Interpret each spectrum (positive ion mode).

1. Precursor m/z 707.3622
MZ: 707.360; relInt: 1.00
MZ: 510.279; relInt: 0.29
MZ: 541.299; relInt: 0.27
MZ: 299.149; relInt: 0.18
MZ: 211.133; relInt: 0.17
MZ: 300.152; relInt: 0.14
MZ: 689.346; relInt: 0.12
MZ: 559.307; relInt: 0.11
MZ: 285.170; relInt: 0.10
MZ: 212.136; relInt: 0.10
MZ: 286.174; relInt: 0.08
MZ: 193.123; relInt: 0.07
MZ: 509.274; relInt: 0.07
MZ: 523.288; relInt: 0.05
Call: No annotation. Retention time: 6.0 min.

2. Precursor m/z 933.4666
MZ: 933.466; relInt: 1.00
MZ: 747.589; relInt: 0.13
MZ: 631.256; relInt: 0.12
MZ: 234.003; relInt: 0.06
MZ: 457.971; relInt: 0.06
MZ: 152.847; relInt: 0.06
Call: Best ion formula, uncertain: C45H73O20+. This ion alone may not settle the call. Retention time: 6.5 min.

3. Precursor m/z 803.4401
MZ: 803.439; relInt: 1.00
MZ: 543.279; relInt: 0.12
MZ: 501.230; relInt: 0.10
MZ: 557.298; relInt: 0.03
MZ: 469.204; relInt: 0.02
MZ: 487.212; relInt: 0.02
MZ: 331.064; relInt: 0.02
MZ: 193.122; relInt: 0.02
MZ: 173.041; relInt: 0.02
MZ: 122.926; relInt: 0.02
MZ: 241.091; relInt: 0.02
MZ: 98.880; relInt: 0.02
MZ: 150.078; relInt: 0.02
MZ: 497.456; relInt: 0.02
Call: Small ions: 150.078 C6H8N5+. Retention time: 7.0 min.

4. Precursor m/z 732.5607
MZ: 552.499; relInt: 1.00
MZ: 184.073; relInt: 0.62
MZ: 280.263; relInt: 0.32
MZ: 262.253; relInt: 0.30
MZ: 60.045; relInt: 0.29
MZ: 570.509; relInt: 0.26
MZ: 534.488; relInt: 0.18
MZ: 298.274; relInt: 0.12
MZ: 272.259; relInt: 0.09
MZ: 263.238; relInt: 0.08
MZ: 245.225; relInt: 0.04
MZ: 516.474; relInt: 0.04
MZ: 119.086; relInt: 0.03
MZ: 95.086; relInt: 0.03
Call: Mass differences fit C6H10O5 to 570.509, C6H12O6 to 552.499. Retention time: 7.4 min.

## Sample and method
Source: Amelanchier arborea
Acquired on: Orbitrap Fusion
Material: leaf
Setting: botanical garden, adult live plants
Project: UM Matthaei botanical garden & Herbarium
